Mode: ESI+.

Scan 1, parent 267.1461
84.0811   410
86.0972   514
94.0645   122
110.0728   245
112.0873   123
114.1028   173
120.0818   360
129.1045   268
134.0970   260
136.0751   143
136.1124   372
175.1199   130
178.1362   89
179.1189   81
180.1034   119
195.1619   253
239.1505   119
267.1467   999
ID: Tentative composition C12H19N4O3+. Confidence 0.76. Retention time: 2.3 min.
Assigned peaks: 84.0811: C5H10N+; 86.0972: C5H12N+; 112.0873: C5H10N3+; 114.1028: C5H12N3+; 120.0818: C8H10N+; 134.0970: C9H12N+; 136.0751: C6H8N4+•; 136.1124: C9H14N+; 175.1199: C6H15N4O2+ (loss of C6H4O); 179.1189: C10H15N2O+ (loss of C2H4N2O2); 180.1034: C10H14NO2+ (loss of C2H5N3O); 195.1619: C10H19N4+ (loss of C2O3); 239.1505: C11H19N4O2+ (loss of CO); 267.1467: precursor

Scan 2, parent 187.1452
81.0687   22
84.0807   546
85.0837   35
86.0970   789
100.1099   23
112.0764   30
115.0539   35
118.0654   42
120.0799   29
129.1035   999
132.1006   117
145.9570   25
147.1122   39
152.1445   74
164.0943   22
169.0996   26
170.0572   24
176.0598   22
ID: Ion C9H19N2O2+, likely [M+H]+ of C9H18N2O2; structure open. This scan alone may not settle the call. Confidence 0.71. Retention time: 2.2 min.
Assigned peaks: 84.0807: C5H10N+; 86.0970: C5H12N+; 129.1035: C6H13N2O+ (loss of C3H6O)

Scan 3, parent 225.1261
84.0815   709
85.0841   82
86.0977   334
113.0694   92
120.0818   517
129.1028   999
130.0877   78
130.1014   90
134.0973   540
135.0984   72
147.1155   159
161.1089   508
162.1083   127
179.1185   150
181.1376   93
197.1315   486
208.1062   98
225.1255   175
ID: Ion C11H17N2O3+, likely [M+H]+ of C11H16N2O3; structure open. Likely class: Carboxylic acids and derivatives. Confidence 0.72. Retention time: 2.1 min.
Assigned peaks: 84.0815: C5H10N+; 86.0977: C5H12N+; 120.0818: C8H10N+; 129.1028: C6H13N2O+ (loss of C5H4O2); 130.0877: C6H12NO2+ (loss of C5H5NO); 134.0973: C9H12N+ (loss of C2H5NO3); 161.1089: C10H13N2+ (loss of CH2O2 + H2O); 179.1185: C10H15N2O+ (loss of CH2O2); 225.1255: precursor

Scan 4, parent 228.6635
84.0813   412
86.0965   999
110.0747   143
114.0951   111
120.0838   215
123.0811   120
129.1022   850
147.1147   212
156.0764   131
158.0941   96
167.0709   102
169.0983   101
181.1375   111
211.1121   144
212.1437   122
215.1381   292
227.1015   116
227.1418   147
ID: No formula scored well. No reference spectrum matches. Retention time: 2.1 min.

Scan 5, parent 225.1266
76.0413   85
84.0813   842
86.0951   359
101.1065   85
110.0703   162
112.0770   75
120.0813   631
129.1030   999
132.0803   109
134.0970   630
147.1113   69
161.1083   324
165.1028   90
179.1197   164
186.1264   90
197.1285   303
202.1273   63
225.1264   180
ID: Ion C11H17N2O3+, likely [M+H]+ of C11H16N2O3; structure open. Likely class: Carboxylic acids and derivatives. Confidence 0.71. Retention time: 2.2 min.
Assigned peaks: 84.0813: C5H10N+; 112.0770: C6H10NO+; 120.0813: C8H10N+; 129.1030: C6H13N2O+ (loss of C5H4O2); 134.0970: C9H12N+ (loss of C2H5NO3); 161.1083: C10H13N2+ (loss of CH2O2 + H2O); 165.1028: C9H13N2O+ (loss of C2H4O2); 179.1197: C10H15N2O+ (loss of CH2O2); 197.1285: C10H17N2O2+ (loss of CO); 225.1264: precursor

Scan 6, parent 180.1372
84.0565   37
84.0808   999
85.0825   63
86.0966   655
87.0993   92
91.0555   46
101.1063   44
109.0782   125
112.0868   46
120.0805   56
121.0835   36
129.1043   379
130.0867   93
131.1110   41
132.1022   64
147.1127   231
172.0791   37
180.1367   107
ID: Fragments with one fitting formula: 120.0805 C8H10N+, 86.0966 C5H12N+, 84.0808 C5H10N+. Possible markers: 86.0966 (leucine or isoleucine immonium), 84.0808 (lysine or pipecolate immonium). No formula scored well. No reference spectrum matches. Retention time: 2.2 min.

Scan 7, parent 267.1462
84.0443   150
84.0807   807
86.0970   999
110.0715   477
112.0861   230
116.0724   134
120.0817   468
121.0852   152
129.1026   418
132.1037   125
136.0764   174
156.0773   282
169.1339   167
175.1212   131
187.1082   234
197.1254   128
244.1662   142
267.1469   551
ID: Tentative composition C12H19N4O3+. This scan alone may not settle the call. Confidence 0.75. Retention time: 2.3 min.
Assigned peaks: 84.0443: C4H6NO+; 84.0807: C5H10N+; 86.0970: C5H12N+; 110.0715: C5H8N3+; 120.0817: C8H10N+; 129.1026: C6H13N2O+; 136.0764: C8H10NO+; 156.0773: C6H10N3O2+; 169.1339: C9H17N2O+ (loss of C3H2N2O2); 187.1082: C8H15N2O3+ (loss of C4H4N2); 267.1469: precursor

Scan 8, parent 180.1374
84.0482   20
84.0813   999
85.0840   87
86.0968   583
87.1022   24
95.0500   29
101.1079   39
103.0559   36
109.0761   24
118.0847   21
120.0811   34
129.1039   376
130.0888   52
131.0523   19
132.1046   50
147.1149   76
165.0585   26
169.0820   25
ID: Tentative composition C11H18NO+. This spectrum alone may not be enough to confirm it. Confidence 0.62. Retention time: 2.2 min.
Assigned peaks: 84.0813: C5H10N+ (loss of C6H8O); 86.0968: C5H12N+ (loss of C6H6O)

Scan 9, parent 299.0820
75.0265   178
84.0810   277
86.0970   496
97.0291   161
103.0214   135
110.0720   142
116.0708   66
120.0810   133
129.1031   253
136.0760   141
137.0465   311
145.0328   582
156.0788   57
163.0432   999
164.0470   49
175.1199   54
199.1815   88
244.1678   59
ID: [M+H]+ of C11H14N4O4S, probably 5'-Methylthioinosine, CSCC1OC(n2cnc3c(=O)[nH]cnc32)C(O)C1O. Confidence 0.75. Retention time: 2.3 min.
Candidates for C11H14N4O4S [M+H]+, with the chance of each: 75% 5'-Methylthioinosine, CSCC1OC(n2cnc3c(=O)[nH]cnc32)C(O)C1O; 25% none of these
Assigned peaks: 75.0265: C3H7S+; 84.0810: C5H10N+; 86.0970: C5H12N+; 97.0291: C5H5O2+; 103.0214: C4H7OS+; 110.0720: C5H8N3+; 116.0708: C5H10NO2+; 120.0810: C8H10N+; 136.0760: C8H10NO+; 137.0465: C5H5N4O+ from *n1cnc2c(=O)[nH]cnc21; 145.0328: C6H9O2S+; 163.0432: C6H11O3S+ from *C1OC(CSC)C(O)C1O

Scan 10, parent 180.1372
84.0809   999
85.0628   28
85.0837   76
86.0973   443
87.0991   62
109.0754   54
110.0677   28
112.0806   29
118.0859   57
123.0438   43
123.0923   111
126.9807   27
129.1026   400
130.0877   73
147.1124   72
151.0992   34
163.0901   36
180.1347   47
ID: Fragments with one fitting formula: 123.0923 C7H11N2+, 86.0973 C5H12N+, 84.0809 C5H10N+. Possible markers: 86.0973 (leucine or isoleucine immonium), 84.0809 (lysine or pipecolate immonium). No formula scored well. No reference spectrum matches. Retention time: 2.2 min.

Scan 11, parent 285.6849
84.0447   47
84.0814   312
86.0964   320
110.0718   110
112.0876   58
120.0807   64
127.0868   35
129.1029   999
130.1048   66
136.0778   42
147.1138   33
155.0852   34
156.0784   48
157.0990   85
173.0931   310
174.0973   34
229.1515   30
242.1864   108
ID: Fragments with one fitting formula: 84.0814 C5H10N+. Possible markers: 84.0814 (lysine or pipecolate immonium). No formula scored well. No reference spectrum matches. Retention time: 2.2 min.

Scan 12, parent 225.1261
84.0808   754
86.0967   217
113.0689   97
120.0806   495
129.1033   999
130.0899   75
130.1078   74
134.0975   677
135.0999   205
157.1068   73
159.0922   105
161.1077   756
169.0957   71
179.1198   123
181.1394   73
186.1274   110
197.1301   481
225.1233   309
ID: Ion C11H17N2O3+, likely [M+H]+ of C11H16N2O3; structure open. Likely class: Carboxylic acids and derivatives. Confidence 0.72. Retention time: 2.1 min.
Assigned peaks: 84.0808: C5H10N+; 86.0967: C5H12N+; 120.0806: C8H10N+; 129.1033: C6H13N2O+ (loss of C5H4O2); 134.0975: C9H12N+ (loss of C2H5NO3); 159.0922: C10H11N2+ (loss of CH6O3); 161.1077: C10H13N2+ (loss of CH2O2 + H2O); 179.1198: C10H15N2O+ (loss of CH2O2); 197.1301: C10H17N2O2+ (loss of CO); 225.1233: precursor

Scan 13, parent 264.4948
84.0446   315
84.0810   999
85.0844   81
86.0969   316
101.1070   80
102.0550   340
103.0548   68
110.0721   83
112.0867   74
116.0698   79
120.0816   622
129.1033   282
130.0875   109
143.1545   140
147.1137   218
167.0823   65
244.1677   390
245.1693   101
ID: No formula scored well. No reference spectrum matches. Retention time: 2.2 min.

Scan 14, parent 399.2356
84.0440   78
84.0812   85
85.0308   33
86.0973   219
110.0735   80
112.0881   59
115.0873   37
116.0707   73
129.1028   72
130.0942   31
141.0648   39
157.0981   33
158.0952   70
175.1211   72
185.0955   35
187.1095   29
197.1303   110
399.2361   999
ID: Likely Pyroglutamylisoleucylarginine, CCC(C)C(NC(=O)C1CCC(=O)N1)C(=O)NC(CCCN=C(N)N)C(=O)O or a close isomer (C17H30N6O5, [M+H]+). Confidence 0.79. Retention time: 2.1 min.
Candidates for C17H30N6O5 [M+H]+, with the chance of each: 13% CC(C)CC(NC(=O)C1CCC(=O)N1)C(=O)NC(CCCN=C(N)N)C(=O)O; 8% Pyroglutamylisoleucylarginine, CCC(C)C(NC(=O)C1CCC(=O)N1)C(=O)NC(CCCN=C(N)N)C(=O)O; 79% none of these
Assigned peaks: 84.0440: C4H6NO+; 84.0812: C5H10N+; 86.0973: C5H12N+; 112.0881: C5H10N3+; 115.0873: C5H11N2O+; 116.0707: C5H10NO2+; 129.1028: C6H13N2O+; 157.0981: C7H13N2O2+; 185.0955: C11H11N3+•; 187.1095: C8H15N2O3+; 197.1303: C10H17N2O2+; 399.2361: precursor

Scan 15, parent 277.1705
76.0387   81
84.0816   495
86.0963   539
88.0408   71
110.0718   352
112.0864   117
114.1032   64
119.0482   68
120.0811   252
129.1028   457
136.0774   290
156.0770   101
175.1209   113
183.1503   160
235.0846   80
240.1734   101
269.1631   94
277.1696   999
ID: Tentative composition C19H21N2+. Retention time: 2.2 min.

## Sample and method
Species: Eggerthella lenta
Instrument: maXis
Preparation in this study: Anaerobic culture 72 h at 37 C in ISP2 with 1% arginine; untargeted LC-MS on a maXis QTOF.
This injection: strain: DSM11767; medium: ISP2 with 1% arginine; method: maXis; time: 72 h; setting: anaerobic, 37 C
Data set: UCSF E lenta cultures of 30 isolates
